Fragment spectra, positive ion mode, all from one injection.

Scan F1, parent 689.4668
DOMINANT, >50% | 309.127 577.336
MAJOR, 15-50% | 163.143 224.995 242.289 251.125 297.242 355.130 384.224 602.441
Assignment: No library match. Formula: undetermined. By mass alone: 163.143 C7H19N2O2+. Observed at 539 s.

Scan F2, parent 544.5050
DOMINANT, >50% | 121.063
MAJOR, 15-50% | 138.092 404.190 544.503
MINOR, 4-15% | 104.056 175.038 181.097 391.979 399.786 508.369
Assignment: Ion formula C36H66NO2+; adduct and structure open. A better scan would help confirm this. Much of the strong signal is not assigned to this ion. Observed at 633 s.

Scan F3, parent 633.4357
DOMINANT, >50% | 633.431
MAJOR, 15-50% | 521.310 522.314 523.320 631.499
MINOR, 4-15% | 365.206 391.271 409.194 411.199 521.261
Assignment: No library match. Formula: undetermined. Observed at 556 s.

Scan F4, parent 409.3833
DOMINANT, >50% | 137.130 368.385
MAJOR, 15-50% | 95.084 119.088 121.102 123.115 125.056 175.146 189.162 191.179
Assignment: Ion formula probably C30H49+. A better scan would help confirm this. Much of the strong signal is not assigned to this ion. Observed at 570 s.

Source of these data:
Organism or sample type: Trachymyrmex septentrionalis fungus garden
Acquired on: maXis
Preparation in this study: Fungus gardens extracted with dichloromethane:methanol 2:1; UltiMate 3000 UPLC, Kinetex C18 1.7 um 50x2.1 mm column, maXis Q-TOF, ESI positive.
Extract: dichloromethane-methanol 2:1
Material: fungus garden
Latitude and longitude as deposited: 30.44 N, 84.50 W
Method: reverse phase C18, ESI positive, maXis Q-TOF
Data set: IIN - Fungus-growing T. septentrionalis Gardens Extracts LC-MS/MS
